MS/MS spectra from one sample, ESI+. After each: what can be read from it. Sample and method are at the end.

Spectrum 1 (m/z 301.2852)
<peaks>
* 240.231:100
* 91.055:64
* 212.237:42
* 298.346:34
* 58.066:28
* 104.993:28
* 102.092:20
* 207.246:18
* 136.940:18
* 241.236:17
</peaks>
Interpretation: Fragments with one fitting formula: 102.092 C5H12NO+, 91.055 C7H7+. Commonly read as 91.055 (benzyl or tropylium), though other structures fit. No formula scored well. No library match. The spectrum may be mixed. tR 5.6 min. Collision energy 30.

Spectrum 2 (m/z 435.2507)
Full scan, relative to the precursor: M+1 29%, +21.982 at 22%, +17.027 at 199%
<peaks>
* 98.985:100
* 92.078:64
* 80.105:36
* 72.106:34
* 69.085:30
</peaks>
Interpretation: Ion formula C23H40KO5+; adduct and structure open. This ion alone may not settle the call. Much of the strong signal is not assigned to this ion. tR 5.6 min. Collision energy 30.

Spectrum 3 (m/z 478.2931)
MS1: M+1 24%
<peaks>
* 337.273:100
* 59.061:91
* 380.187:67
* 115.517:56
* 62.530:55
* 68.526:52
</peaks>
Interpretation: Ion formula probably C23H45NO7P+. A better scan would help confirm this. Much of the strong signal is not assigned to this ion. tR 5.8 min. Collision energy 30.

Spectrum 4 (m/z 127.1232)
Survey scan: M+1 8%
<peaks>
* 127.123:100 "C7H15N2+ precursor"
* 58.066:86 "C3H8N+ loss of C4H7N"
* 70.066:22 "C4H8N+ loss of C3H7N"
* 88.113:18 "C5H14N+ loss of C2HN"
* 56.050:17 "C3H6N+ loss of C4H9N"
* 72.082:5 "C4H10N+ loss of C3H5N"
* 125.107:5
* 99.081:4
</peaks>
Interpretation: C7H15N2+; most likely C7H14N2 as [M+H]+. No structure assigned. Estimated probability 0.71. tR 5.9 min. Collision energy 30.

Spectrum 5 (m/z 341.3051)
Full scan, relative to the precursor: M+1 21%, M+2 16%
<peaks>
* 59.061:100
* 240.232:89
* 57.071:85 "C4H9+"
* 133.086:83
* 89.060:75
* 341.305:56 "C21H41O3+ precursor"
* 104.992:51
* 71.086:49 "C5H11+"
* 68.948:49
</peaks>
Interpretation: Ion formula probably C21H41O3+. May be an in-source fragment. Estimated probability 0.68. tR 6.0 min. Collision energy 30.

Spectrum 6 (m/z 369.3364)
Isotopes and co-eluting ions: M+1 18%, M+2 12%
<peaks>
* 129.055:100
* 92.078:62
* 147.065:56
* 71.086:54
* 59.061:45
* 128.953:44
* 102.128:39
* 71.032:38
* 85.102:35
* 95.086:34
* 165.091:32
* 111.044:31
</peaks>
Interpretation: Ion formula probably C23H45O3+. tR 6.2 min. Collision energy 30.

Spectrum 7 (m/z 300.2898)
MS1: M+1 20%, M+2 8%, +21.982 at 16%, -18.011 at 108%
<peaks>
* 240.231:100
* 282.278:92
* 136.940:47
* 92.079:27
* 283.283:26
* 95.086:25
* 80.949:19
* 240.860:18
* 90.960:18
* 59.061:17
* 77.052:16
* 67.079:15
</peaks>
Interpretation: Ion formula probably C18H38NO2+. tR 6.4 min. Collision energy 30.

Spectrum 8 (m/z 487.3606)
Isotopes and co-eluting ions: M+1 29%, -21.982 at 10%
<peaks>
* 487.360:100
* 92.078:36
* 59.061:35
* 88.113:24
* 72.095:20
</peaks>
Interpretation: Ion formula C25H52NaO7+; adduct and structure open. This ion alone may not settle the call. Much of the strong signal is not assigned to this ion. tR 6.4 min. Collision energy 30.

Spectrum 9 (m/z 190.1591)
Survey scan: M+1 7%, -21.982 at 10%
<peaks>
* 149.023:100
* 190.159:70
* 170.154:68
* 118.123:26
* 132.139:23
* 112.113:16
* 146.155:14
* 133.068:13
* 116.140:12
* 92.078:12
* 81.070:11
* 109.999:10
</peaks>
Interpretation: Precursor loses HF to 170.154, C6H6 to 112.113. Fragments with one fitting formula: 170.154 C10H20NO+, 112.113 C7H14N+, 81.070 C6H9+. No formula scored well. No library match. tR 6.7 min. Collision energy 30.

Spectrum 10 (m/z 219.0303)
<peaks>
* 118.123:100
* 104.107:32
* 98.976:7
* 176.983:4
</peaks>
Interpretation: No formula scored well. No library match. The spectrum may be mixed. tR 6.7 min. Collision energy 30.

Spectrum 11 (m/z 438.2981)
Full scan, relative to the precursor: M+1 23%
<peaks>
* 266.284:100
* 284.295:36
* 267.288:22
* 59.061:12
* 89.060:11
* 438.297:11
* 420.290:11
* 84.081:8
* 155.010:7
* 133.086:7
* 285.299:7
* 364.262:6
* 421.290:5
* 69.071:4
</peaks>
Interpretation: Ion formula C21H45NO6P+; adduct and structure open. tR 6.7 min. Collision energy 30.

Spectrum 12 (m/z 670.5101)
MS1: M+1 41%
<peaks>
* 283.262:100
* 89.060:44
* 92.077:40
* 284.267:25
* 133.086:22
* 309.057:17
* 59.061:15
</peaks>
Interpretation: Ion formula probably C34H72NO11+. This spectrum alone may not be enough to confirm it. tR 7.0 min. Collision energy 30.

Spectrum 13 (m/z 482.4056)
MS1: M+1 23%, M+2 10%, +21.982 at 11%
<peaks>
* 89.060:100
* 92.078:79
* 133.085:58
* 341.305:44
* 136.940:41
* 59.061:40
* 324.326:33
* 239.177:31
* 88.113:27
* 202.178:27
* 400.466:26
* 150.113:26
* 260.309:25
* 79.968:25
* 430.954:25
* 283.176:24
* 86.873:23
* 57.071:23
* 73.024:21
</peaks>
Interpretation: Ion formula probably C25H56NO7+. This spectrum alone may not be enough to confirm it. Much of the strong signal is not assigned to this ion. tR 7.0 min. Collision energy 30.

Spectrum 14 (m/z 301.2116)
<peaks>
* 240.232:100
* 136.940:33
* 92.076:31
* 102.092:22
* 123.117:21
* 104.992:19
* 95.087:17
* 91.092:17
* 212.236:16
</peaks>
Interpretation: Fragments with one fitting formula: 123.117 C9H15+, 102.092 C5H12NO+. No formula scored well. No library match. The spectrum may be mixed. tR 7.1 min. Collision energy 30.

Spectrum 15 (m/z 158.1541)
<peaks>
* 155.154:100
* 71.086:39 "C5H11+ loss of C4H9NO"
* 58.066:35 "C3H8N+"
* 156.158:28
* 96.081:21 "C6H10N+ loss of C3H10O"
* 118.123:16 "C6H16NO+ loss of C3H4"
* 72.082:12 "C4H10N+ loss of C5H10O"
* 86.097:12 "C5H12N+ loss of C4H8O"
* 70.066:10 "C4H8N+ loss of C5H12O"
* 156.138:10
* 72.090:5
* 98.097:5 "C6H12N+ loss of C3H8O"
* 101.097:4 "C6H13O+ loss of C3H7N"
</peaks>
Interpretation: C9H20NO+; most likely C9H19NO as [M+H]+. No structure assigned. Estimated probability 0.76. The spectrum may be mixed. tR 7.1 min. Collision energy 30.

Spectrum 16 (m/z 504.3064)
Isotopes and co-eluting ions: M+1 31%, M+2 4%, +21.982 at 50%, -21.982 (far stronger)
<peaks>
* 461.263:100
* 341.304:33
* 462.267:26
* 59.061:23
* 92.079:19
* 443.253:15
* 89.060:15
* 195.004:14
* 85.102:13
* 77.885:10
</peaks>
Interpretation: Ion formula C23H48NNaO7P+; adduct and structure open. A better scan would help confirm this. tR 7.2 min. Collision energy 30.

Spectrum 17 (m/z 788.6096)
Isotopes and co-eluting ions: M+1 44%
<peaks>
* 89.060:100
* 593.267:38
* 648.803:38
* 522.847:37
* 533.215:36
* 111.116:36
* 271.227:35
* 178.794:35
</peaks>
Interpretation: Ion formula probably C40H86NO13+. Much of the strong signal is not assigned to this ion. tR 7.3 min. Collision energy 30.

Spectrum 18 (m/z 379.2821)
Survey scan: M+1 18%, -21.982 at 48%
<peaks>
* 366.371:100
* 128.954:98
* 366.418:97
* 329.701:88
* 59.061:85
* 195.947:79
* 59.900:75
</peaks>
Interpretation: Ion formula probably C21H40NaO4+. This ion alone may not settle the call. Much of the strong signal is not assigned to this ion. tR 7.4 min. Collision energy 30.

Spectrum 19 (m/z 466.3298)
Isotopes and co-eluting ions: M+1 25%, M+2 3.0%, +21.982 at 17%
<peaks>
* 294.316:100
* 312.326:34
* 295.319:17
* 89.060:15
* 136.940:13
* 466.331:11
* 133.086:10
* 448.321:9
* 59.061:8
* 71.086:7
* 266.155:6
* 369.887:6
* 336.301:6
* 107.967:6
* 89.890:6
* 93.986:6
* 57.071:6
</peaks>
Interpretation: Ion formula C23H49NO6P+; adduct and structure open. A better scan would help confirm this. tR 7.6 min. Collision energy 30.

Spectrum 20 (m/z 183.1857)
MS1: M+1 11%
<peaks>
* 183.186:100 "C11H23N2+ precursor"
* 100.113:23 "C6H14N+ loss of C5H9N"
* 71.086:21 "C5H11+"
* 86.097:19 "C5H12N+ loss of C6H11N"
* 98.976:5
* 113.108:5 "C6H13N2+ loss of C5H10"
* 124.112:5 "C8H14N+ loss of C3H9N"
* 125.107:5 "C7H13N2+ loss of C4H10"
* 98.097:4 "C6H12N+ loss of C5H11N"
* 84.081:4 "C5H10N+ loss of C6H13N"
* 181.170:3
* 116.986:3
* 119.019:3
* 142.035:3
* 57.071:2 "C4H9+"
* 69.071:2 "C5H9+"
* 83.086:2 "C6H11+"
* 58.066:2 "C3H8N+"
* 98.985:2
* 137.030:1
* 72.081:1 "C4H10N+"
* 101.009:1
</peaks>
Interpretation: C11H23N2+; most likely C11H22N2 as [M+H]+. No structure assigned. Estimated probability 0.82. tR 7.6 min. Collision energy 30.

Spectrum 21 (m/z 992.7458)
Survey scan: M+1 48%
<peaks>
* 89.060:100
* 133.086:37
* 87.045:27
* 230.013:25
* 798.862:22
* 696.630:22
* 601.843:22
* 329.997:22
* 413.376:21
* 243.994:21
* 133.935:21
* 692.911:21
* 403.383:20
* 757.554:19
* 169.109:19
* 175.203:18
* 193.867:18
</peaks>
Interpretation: Ion formula probably C50H106NO17+. This spectrum alone may not be enough to confirm it. tR 7.8 min. Collision energy 30.

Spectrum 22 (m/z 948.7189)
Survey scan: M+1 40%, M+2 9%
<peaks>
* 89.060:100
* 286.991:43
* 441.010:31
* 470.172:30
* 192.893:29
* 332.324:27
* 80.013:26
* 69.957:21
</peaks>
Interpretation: Fragments with one fitting formula: 89.060 C4H9O2+, 80.013 C4H2NO+. Commonly read as 89.060 (polyethylene glycol unit), though other structures fit. No formula scored well. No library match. tR 7.9 min. Collision energy 30.

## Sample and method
Source: Homo sapiens
Mass spectrometer: Thermo Q Exactive Orbitrap
Study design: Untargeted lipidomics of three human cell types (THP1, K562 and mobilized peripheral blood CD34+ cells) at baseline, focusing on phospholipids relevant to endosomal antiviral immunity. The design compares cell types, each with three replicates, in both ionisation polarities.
Strain: THP1
Genotype: IFITM3 overexpression
Material: cultured cells
This injection: group: THP1 Oe-IFITM3; chromatography: Reversed phase; ACQUITY UPLC HSS T3 (150 x 2.1mm,1.8um)
Project: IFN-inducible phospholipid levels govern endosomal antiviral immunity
